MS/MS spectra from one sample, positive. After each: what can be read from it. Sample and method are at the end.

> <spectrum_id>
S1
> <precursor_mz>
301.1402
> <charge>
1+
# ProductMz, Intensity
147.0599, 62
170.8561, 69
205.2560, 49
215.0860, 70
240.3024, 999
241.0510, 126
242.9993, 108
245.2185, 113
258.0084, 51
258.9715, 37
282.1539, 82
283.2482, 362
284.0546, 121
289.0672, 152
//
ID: Composition C16H22NaO4+; not identified further. This ion alone may not settle the call. RT = 1251 s

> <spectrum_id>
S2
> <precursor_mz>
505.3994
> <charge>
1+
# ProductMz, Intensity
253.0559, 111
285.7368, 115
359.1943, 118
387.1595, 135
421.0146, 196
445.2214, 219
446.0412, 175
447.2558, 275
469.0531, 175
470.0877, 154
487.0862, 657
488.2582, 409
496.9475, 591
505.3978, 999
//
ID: Best ion formula, uncertain: C30H53N2O4+. This scan alone may not settle the call. Some main peaks are unassigned, so the spectrum may be mixed. RT = 1254 s

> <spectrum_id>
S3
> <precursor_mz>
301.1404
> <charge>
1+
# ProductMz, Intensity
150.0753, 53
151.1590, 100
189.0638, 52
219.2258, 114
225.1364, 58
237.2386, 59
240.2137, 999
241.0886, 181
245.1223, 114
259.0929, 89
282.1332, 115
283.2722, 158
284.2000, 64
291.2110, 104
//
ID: Composition C16H22NaO4+; not identified further. This ion alone may not settle the call. RT = 1262 s

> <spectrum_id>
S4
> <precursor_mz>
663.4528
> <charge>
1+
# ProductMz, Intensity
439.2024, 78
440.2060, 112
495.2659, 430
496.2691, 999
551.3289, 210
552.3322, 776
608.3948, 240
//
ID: [M+H]+ of C42H63O4P, probably Tris(2,4-di-tert-butylphenyl)phosphate, CC(C)(C)c1ccc(OP(=O)(Oc2ccc(C(C)(C)C)cc2C(C)(C)C)Oc2ccc(C(C)(C)C)cc2C(C)(C)C)c(C(C)(C)C)c1. RT = 1264 s

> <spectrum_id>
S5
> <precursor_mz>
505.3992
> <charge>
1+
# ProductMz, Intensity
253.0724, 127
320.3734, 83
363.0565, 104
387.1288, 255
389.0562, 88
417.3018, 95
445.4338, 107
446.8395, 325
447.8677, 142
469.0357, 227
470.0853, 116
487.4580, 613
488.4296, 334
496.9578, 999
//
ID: Best ion formula, uncertain: C30H53N2O4+. This scan alone may not settle the call. Some main peaks are unassigned, so the spectrum may be mixed. RT = 1266 s

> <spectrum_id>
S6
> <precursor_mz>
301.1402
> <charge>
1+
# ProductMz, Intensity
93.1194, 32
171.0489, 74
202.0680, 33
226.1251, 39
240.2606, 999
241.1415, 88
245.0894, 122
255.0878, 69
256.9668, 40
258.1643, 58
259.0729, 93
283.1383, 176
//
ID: Composition C16H22NaO4+; not identified further. This ion alone may not settle the call. RT = 1271 s

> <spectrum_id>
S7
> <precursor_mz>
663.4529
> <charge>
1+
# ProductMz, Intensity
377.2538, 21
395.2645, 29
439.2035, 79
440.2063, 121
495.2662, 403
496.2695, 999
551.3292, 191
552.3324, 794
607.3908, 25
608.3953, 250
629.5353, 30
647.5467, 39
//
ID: [M+H]+ of C42H63O4P, probably Tris(2,4-di-tert-butylphenyl)phosphate, CC(C)(C)c1ccc(OP(=O)(Oc2ccc(C(C)(C)C)cc2C(C)(C)C)Oc2ccc(C(C)(C)C)cc2C(C)(C)C)c(C(C)(C)C)c1. RT = 1273 s

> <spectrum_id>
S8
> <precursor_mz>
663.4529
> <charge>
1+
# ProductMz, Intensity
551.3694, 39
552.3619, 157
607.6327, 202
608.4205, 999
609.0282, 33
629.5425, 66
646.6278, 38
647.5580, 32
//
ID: Composition C42H64O4P+; not identified further. This scan alone may not settle the call. RT = 1274 s

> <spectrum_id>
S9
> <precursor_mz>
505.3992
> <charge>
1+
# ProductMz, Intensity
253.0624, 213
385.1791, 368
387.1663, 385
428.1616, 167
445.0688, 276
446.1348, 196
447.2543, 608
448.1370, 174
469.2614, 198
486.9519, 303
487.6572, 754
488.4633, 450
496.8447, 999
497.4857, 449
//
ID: Best ion formula, uncertain: C30H53N2O4+. This scan alone may not settle the call. Some main peaks are unassigned, so the spectrum may be mixed. RT = 1275 s

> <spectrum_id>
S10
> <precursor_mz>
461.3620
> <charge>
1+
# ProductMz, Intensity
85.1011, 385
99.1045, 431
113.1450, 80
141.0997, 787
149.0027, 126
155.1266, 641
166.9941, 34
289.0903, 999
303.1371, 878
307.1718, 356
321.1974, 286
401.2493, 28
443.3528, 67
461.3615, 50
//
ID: Best ion formula, uncertain: C29H49O4+. This scan alone may not settle the call. Some main peaks are unassigned, so the spectrum may be mixed. RT = 1276 s

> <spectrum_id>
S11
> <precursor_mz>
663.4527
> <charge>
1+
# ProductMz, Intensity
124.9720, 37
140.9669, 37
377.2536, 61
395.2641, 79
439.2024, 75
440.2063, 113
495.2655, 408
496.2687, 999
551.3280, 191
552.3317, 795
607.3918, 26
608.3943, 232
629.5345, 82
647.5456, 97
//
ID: [M+H]+ of C42H63O4P; best candidate, uncertain: Tris(2,4-di-tert-butylphenyl)phosphate, CC(C)(C)c1ccc(OP(=O)(Oc2ccc(C(C)(C)C)cc2C(C)(C)C)Oc2ccc(C(C)(C)C)cc2C(C)(C)C)c(C(C)(C)C)c1. RT = 1286 s

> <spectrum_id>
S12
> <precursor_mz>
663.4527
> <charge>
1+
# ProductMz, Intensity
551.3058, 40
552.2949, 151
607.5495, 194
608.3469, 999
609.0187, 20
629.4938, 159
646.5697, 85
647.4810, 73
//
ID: Composition C42H64O4P+; not identified further. This scan alone may not settle the call. Some main peaks are unassigned, so the spectrum may be mixed. RT = 1286 s

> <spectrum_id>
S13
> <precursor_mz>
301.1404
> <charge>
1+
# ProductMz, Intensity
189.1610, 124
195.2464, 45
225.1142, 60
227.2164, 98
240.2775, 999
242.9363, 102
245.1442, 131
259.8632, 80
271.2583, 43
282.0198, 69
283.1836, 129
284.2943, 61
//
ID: Best ion formula, uncertain: C16H22NaO4+. This scan alone may not settle the call. RT = 1292 s

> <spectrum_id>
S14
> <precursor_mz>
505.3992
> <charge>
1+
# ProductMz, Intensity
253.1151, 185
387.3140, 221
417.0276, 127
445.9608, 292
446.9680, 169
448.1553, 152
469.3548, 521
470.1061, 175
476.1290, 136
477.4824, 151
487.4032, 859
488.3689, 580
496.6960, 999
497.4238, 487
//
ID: Best ion formula, uncertain: C30H53N2O4+. This scan alone may not settle the call. RT = 1295 s

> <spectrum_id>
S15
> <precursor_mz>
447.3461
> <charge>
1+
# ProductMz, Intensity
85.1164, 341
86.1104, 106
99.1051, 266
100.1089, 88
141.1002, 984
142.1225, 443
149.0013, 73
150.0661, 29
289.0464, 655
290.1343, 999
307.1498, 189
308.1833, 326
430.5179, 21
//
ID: Best ion formula, uncertain: C28H47O4+. This scan alone may not settle the call. Some main peaks are unassigned, so the spectrum may be mixed. RT = 1295 s

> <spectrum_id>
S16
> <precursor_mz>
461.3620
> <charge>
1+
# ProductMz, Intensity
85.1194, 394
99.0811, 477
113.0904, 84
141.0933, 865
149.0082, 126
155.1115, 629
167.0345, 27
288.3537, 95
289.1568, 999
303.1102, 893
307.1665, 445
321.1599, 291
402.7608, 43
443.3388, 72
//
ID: Best ion formula, uncertain: C29H49O4+. This scan alone may not settle the call. Some main peaks are unassigned, so the spectrum may be mixed. RT = 1296 s

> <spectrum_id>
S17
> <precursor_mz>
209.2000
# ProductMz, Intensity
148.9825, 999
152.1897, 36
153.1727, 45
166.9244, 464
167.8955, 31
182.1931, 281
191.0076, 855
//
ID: Best ion formula, uncertain: C13H25N2+. This scan alone may not settle the call. Some main peaks are unassigned, so the spectrum may be mixed. RT = 1297 s

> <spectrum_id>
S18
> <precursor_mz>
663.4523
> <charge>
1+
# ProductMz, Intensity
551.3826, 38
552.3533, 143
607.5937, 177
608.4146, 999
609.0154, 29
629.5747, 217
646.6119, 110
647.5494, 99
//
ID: [M+H]+ of C42H63O4P, probably Tris(2,4-di-tert-butylphenyl)phosphate, CC(C)(C)c1ccc(OP(=O)(Oc2ccc(C(C)(C)C)cc2C(C)(C)C)Oc2ccc(C(C)(C)C)cc2C(C)(C)C)c(C(C)(C)C)c1. Likely class: Organic phosphoric acids and derivatives. This scan alone may not settle the call. RT = 1300 s.
Structure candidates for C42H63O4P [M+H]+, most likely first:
  Tris(2,4-di-tert-butylphenyl)phosphate, CC(C)(C)c1ccc(OP(=O)(Oc2ccc(C(C)(C)C)cc2C(C)(C)C)Oc2ccc(C(C)(C)C)cc2C(C)(C)C)c(C(C)(C)C)c1 (0.77)
  other (0.23)

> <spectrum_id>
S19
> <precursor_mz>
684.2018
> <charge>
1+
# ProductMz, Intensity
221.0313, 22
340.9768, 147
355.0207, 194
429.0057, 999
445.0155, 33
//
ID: Likely siloxane background ion. This scan alone may not settle the call. RT = 1302 s

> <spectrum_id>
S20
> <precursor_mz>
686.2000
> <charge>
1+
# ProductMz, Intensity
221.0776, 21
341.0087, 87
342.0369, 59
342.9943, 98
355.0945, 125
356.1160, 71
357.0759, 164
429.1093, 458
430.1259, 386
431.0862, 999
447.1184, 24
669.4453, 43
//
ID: Likely siloxane background ion. This scan alone may not settle the call. RT = 1302 s

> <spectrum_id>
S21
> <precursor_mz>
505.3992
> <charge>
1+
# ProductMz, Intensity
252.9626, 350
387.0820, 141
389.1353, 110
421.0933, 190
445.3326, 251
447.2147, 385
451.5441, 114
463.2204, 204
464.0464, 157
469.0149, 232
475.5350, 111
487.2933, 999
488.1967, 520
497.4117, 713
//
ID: Best ion formula, uncertain: C30H53N2O4+. This scan alone may not settle the call. Some main peaks are unassigned, so the spectrum may be mixed. RT = 1305 s

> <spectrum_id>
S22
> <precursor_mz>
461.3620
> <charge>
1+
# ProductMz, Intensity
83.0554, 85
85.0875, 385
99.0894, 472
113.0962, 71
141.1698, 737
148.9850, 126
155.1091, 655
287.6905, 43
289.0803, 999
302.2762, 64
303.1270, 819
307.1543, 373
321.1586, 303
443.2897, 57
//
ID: Best ion formula, uncertain: C29H49O4+. This scan alone may not settle the call. Some main peaks are unassigned, so the spectrum may be mixed. RT = 1309 s

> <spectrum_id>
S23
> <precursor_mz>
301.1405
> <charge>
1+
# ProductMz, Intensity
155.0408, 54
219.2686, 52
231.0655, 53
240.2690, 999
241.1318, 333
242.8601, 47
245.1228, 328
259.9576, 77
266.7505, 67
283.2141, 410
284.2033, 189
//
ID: Best ion formula, uncertain: C16H22NaO4+. This scan alone may not settle the call. RT = 1316 s

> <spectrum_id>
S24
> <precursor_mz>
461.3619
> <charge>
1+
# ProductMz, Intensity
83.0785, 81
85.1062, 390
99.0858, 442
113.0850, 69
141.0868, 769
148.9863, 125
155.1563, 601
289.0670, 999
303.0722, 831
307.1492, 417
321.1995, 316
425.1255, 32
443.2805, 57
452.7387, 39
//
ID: Composition C29H49O4+; not identified further. This scan alone may not settle the call. Some main peaks are unassigned, so the spectrum may be mixed. RT = 1320 s

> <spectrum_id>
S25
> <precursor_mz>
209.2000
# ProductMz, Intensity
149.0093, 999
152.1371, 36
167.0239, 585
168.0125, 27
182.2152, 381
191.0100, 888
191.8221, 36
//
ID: Best ion formula, uncertain: C13H25N2+. This scan alone may not settle the call. Some main peaks are unassigned, so the spectrum may be mixed. RT = 1323 s

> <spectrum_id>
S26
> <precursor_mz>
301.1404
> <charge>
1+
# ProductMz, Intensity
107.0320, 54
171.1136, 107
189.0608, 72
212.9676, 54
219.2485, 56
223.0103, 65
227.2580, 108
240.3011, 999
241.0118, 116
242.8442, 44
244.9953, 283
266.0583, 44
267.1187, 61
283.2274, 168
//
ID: Best ion formula, uncertain: C16H22NaO4+. This scan alone may not settle the call. RT = 1326 s

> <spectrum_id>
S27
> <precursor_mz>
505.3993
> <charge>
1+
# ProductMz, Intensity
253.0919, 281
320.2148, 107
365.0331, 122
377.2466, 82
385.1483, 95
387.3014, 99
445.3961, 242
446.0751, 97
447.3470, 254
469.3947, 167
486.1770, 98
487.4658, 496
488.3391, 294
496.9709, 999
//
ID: Best ion formula, uncertain: C30H53N2O4+. This scan alone may not settle the call. Some main peaks are unassigned, so the spectrum may be mixed. RT = 1327 s

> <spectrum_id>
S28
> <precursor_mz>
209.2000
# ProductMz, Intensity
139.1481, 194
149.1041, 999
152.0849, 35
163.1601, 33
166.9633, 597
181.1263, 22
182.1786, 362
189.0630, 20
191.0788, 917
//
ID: Best ion formula, uncertain: C13H25N2+. This scan alone may not settle the call. Some main peaks are unassigned, so the spectrum may be mixed. RT = 1335 s

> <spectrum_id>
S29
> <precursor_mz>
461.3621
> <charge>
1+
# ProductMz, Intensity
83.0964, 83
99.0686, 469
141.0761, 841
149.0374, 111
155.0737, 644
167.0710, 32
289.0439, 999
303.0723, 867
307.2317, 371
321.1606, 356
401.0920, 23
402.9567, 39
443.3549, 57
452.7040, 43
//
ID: Composition C29H49O4+; not identified further. This scan alone may not settle the call. Some main peaks are unassigned, so the spectrum may be mixed. RT = 1341 s

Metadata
Instrument: LTQ Velos ETD
Sample: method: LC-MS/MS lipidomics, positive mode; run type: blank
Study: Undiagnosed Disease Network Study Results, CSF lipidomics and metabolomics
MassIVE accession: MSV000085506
